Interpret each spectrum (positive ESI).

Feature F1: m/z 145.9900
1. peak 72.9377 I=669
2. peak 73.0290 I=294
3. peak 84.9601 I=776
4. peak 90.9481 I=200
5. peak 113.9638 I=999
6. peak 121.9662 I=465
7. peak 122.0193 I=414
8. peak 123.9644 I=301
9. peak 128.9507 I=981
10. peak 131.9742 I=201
Likely inorganic or metal-containing ion. RT = 27.2 min

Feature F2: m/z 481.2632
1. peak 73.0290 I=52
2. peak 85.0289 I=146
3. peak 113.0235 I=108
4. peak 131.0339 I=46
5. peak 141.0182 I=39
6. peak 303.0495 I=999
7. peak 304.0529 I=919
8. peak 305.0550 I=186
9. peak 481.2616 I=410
Composition C20H42NaO11+; not identified further. This ion alone may not settle the call. Much of the strong signal is not assigned to this ion. RT = 27.2 min

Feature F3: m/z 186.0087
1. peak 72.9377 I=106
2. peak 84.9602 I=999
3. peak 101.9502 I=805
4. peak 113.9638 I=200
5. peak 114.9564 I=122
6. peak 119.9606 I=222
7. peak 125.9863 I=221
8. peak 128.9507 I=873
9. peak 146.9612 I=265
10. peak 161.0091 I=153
Likely inorganic or metal-containing ion. RT = 27.2 min

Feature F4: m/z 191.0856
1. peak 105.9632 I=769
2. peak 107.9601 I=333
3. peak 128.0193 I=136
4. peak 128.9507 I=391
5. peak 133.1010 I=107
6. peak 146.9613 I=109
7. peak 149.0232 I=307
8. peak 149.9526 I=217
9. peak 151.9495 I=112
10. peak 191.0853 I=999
Tentative composition C15H11+. Possibly formed in the source. Much of the strong signal is not assigned to this ion. RT = 27.2 min

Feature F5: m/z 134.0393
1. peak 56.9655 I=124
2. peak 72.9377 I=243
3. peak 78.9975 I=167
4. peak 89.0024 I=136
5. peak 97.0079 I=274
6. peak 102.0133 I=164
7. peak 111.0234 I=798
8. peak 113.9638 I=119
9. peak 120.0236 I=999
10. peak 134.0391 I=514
Mass differences fit CH4O to 102.0133. No formula scored well. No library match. RT = 27.2 min

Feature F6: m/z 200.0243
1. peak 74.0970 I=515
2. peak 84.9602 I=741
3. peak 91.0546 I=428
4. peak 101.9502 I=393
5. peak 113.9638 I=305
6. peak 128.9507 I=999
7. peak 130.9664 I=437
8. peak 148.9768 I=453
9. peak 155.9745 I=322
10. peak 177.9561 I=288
Likely inorganic or metal-containing ion. RT = 27.2 min

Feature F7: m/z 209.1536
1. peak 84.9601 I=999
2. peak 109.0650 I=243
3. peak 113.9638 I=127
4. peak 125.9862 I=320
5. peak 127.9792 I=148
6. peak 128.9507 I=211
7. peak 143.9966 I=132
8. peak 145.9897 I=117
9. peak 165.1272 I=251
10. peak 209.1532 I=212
Tentative composition C13H21O2+. Much of the strong signal is not assigned to this ion. RT = 27.2 min

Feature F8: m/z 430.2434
1. peak 89.0601 I=295 <C4H9O2+>
2. peak 98.9844 I=111
3. peak 99.0444 I=82 <C5H7O2+>
4. peak 123.1168 I=271 <C9H15+>
5. peak 133.0859 I=107 <C6H13O3+>
6. peak 159.0653 I=140 <C7H11O4+>
7. peak 212.1179 I=142
8. peak 216.1228 I=999 <C10H18NO4+>
9. peak 217.1259 I=146
10. peak 219.1742 I=203 <C15H23O+>
Tentative composition C21H36NO8+. RT = 27.2 min.
Ranked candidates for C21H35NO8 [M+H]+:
  COC(=O)CCC(=O)OCCN1C(C)(C)CC(OC(=O)CCC(=O)OC)CC1(C)C 0.30
  something else 0.70

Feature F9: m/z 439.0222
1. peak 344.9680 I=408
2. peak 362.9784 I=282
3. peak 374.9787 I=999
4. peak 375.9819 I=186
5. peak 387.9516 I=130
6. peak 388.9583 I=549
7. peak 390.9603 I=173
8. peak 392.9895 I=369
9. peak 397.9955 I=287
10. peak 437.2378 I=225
Likely inorganic or metal-containing ion. RT = 27.2 min

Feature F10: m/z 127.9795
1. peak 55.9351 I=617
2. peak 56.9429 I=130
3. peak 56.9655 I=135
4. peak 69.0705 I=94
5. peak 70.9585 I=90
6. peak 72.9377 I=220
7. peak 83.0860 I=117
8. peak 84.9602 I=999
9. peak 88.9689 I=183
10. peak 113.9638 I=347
Likely inorganic or metal-containing ion. RT = 27.2 min

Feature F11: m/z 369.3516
1. peak 81.0703 I=487 <C6H9+>
2. peak 89.0601 I=585
3. peak 95.0859 I=777 <C7H11+>
4. peak 109.1013 I=811 <C8H13+>
5. peak 115.0755 I=668
6. peak 135.1168 I=747 <C10H15+>
7. peak 147.1166 I=999 <C11H15+>
8. peak 161.1323 I=928 <C12H17+>
9. peak 209.1535 I=783
10. peak 369.3516 I=649 <precursor>
[M+H-2H2O]+ of C27H48O2; a weak lead is 5-beta-cholestan-3-beta,6-beta-diol, CC(C)CCCC(C)C1CCC2C3CC(O)C4CC(O)CCC4(C)C3CCC12C or something close to it. RT = 27.2 min

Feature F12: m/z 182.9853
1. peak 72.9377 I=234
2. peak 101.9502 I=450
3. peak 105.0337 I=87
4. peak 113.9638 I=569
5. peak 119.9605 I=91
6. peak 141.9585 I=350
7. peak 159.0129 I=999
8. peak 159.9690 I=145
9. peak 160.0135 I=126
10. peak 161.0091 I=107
Likely inorganic or metal-containing ion. RT = 27.2 min

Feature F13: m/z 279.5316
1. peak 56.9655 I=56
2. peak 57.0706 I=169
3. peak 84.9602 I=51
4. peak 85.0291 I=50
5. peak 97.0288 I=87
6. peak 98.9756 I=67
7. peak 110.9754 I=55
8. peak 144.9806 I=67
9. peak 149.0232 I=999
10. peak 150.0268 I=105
No formula scored well. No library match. RT = 27.2 min

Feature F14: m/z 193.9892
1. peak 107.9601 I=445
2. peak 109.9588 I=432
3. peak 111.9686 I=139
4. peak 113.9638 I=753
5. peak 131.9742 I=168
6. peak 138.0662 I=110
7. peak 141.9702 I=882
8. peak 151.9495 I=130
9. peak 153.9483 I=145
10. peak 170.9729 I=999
Likely inorganic or metal-containing ion. RT = 27.2 min

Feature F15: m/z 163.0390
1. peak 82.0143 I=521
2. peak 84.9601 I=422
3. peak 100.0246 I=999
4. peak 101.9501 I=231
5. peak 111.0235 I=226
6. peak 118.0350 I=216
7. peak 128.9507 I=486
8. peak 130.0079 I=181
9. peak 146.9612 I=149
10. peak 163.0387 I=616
Tentative composition C9H7O3+. Possibly formed in the source. Much of the strong signal is not assigned to this ion. RT = 27.2 min

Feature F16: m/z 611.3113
1. peak 71.0496 I=102 <C4H7O+>
2. peak 85.0287 I=172 <C4H5O2+>
3. peak 116.1075 I=139 <C6H14NO+>
4. peak 206.1172 I=999 <C12H16NO2+>
5. peak 207.1195 I=163
6. peak 287.0538 I=73
7. peak 303.0497 I=828
8. peak 304.0507 I=152
9. peak 489.2362 I=111
10. peak 611.3078 I=132 <precursor>
Likely formula C37H42N2O6 ([M+H]+, ion C37H43N2O6+). RT = 27.3 min.
Ranked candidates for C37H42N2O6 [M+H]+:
  Liensinine, COc1cc2c(cc1OC)C(Cc1ccc(O)c(Oc3cc4c(cc3OC)CCN(C)C4Cc3ccc(O)cc3)c1)N(C)CC2 0.16
  COc1cc2c(cc1OC)C(Cc1ccc(Oc3c(OC)cc4c(c3O)C(Cc3ccc(O)cc3)N(C)CC4)cc1)N(C)CC2 (in silico) 0.04
  something else 0.80

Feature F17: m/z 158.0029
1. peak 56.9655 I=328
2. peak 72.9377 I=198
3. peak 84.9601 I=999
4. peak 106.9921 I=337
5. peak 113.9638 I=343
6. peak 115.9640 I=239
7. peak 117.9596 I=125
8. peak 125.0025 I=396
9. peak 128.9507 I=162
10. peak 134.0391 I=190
Likely inorganic or metal-containing ion. RT = 27.3 min

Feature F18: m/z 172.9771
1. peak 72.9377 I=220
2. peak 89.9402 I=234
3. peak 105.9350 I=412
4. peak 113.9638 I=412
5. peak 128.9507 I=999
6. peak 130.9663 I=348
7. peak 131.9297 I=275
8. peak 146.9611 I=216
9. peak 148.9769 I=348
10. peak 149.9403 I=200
Likely inorganic or metal-containing ion. RT = 27.3 min

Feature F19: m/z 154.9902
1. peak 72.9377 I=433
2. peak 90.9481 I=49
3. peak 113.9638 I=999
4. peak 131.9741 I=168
Likely inorganic or metal-containing ion. RT = 27.3 min

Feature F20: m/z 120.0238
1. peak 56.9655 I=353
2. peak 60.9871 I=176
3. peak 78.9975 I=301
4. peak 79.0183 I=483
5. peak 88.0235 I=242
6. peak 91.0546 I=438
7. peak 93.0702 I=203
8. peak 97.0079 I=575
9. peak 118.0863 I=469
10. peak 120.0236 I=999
No formula scored well. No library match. RT = 27.3 min

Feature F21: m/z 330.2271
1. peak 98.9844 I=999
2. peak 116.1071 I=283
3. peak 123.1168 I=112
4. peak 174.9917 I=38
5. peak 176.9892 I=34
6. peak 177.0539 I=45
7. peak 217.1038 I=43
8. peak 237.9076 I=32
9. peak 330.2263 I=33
Tentative composition C17H32NO5+. Much of the strong signal is not assigned to this ion. RT = 27.4 min

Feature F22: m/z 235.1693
1. peak 57.0706 I=173 <C4H9+>
2. peak 113.9637 I=171
3. peak 136.0523 I=200 <C8H8O2+•>
4. peak 142.1224 I=258
5. peak 146.0810 I=295
6. peak 174.0758 I=280
7. peak 179.1063 I=173 <C11H15O2+ (C4H8 lost)>
8. peak 208.0879 I=180
9. peak 217.1585 I=179 <C15H21O+ (H2O lost)>
10. peak 235.1687 I=999 <precursor>
Likely formula C15H22O2 ([M+H]+, ion C15H23O2+). RT = 27.4 min

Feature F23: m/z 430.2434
1. peak 81.0704 I=67 <C6H9+>
2. peak 89.0602 I=64 <C4H9O2+ (piece *CCC(=O)OC)>
3. peak 102.0917 I=52 <C5H12NO+>
4. peak 115.0390 I=72 <C5H7O3+ (piece *C(=O)CCC(=O)OC)>
5. peak 123.1169 I=284 <C9H15+>
6. peak 159.0650 I=154 <C7H11O4+ (piece *CCOC(=O)CCC(=O)OC)>
7. peak 176.0913 I=63 <C7H14NO4+>
8. peak 216.1228 I=999 <C10H18NO4+>
9. peak 217.1261 I=114
10. peak 219.1741 I=56 <C15H23O+>
[M+H]+ of C21H35NO8, probably COC(=O)CCC(=O)OCCN1C(C)(C)CC(OC(=O)CCC(=O)OC)CC1(C)C. RT = 27.4 min.
Ranked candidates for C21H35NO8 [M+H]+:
  COC(=O)CCC(=O)OCCN1C(C)(C)CC(OC(=O)CCC(=O)OC)CC1(C)C 0.77
  something else 0.23

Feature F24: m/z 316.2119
1. peak 84.0810 I=71 <C5H10N+>
2. peak 84.9599 I=77
3. peak 102.0916 I=999 <C5H12NO+>
4. peak 107.0492 I=86 <C7H7O+>
5. peak 116.1069 I=75 <C6H14NO+>
6. peak 121.0646 I=72 <C8H9O+>
7. peak 123.1169 I=290 <C9H15+>
8. peak 216.1226 I=96 <C10H18NO4+>
9. peak 237.9069 I=159
10. peak 316.2108 I=217 <precursor>
Likely formula C16H29NO5 ([M+H]+, ion C16H30NO5+). RT = 27.4 min.
Ranked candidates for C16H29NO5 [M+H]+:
  COC(=O)CCC(=O)OCCN1C(C)(C)CC(O)CC1(C)C 0.18
  something else 0.82

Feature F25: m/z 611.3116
1. peak 85.0286 I=112 <C4H5O2+>
2. peak 116.1068 I=89 <C6H14NO+>
3. peak 192.1017 I=119 <C11H14NO2+>
4. peak 206.1171 I=999 <C12H16NO2+>
5. peak 207.1210 I=101
6. peak 303.0492 I=736
7. peak 304.0528 I=146
8. peak 489.2370 I=107
9. peak 580.2684 I=108 <C36H38NO6+ (CH5N lost)>
10. peak 611.3054 I=128 <precursor>
Likely formula C37H42N2O6 ([M+H]+, ion C37H43N2O6+). RT = 27.4 min.
Ranked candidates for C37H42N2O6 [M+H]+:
  Liensinine, COc1cc2c(cc1OC)C(Cc1ccc(O)c(Oc3cc4c(cc3OC)CCN(C)C4Cc3ccc(O)cc3)c1)N(C)CC2 0.16
  COc1cc2c(cc1OC)C(Cc1ccc(Oc3c(OC)cc4c(c3O)C(Cc3ccc(O)cc3)N(C)CC4)cc1)N(C)CC2 (in silico) 0.04
  something else 0.80

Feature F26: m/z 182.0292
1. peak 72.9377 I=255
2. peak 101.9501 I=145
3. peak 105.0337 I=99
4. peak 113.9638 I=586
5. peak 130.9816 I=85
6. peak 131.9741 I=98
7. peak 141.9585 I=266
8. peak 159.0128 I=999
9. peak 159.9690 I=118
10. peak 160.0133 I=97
Likely inorganic or metal-containing ion. RT = 27.5 min

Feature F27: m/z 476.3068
1. peak 85.0288 I=105 <C4H5O2+>
2. peak 87.0445 I=187 <C4H7O2+>
3. peak 89.0601 I=999 <C4H9O2+ (piece *CCOCCO)>
4. peak 99.0443 I=156 <C5H7O2+>
5. peak 133.0860 I=595 <C6H13O3+ (piece *CCOCCOCCO)>
6. peak 158.9962 I=124
7. peak 245.0440 I=152
8. peak 273.0390 I=437
9. peak 301.0339 I=891
10. peak 302.0374 I=129
[M+NH4]+ of C20H42O11, probably decaethylene glycol, OCCOCCOCCOCCOCCOCCOCCOCCOCCOCCO. RT = 27.5 min.
Ranked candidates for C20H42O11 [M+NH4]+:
  decaethylene glycol, OCCOCCOCCOCCOCCOCCOCCOCCOCCOCCO 0.83
  something else 0.17

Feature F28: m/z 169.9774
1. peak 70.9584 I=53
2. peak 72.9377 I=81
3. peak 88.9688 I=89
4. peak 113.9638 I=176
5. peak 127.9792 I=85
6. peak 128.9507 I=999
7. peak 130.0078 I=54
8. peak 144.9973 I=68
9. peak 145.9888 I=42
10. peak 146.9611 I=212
Likely inorganic or metal-containing ion. RT = 27.5 min

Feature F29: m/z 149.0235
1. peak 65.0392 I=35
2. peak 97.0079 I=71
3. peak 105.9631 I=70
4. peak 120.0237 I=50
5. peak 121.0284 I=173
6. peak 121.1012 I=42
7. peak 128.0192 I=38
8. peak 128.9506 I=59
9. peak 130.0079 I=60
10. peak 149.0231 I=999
Composition C8H5O3+; not identified further. RT = 27.5 min

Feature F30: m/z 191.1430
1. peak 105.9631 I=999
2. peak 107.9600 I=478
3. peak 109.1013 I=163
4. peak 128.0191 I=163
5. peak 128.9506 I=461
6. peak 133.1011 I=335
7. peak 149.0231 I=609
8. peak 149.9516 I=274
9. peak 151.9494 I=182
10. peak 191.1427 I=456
Tentative composition C13H19O+. Much of the strong signal is not assigned to this ion. RT = 27.5 min

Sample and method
Organism or sample type: Nelumbo nucifera
Acquired on: Q Exactive
Study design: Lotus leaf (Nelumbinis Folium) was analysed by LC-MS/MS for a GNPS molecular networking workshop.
Material: leaf
Method: Q Exactive
Study: Workshop molecular network
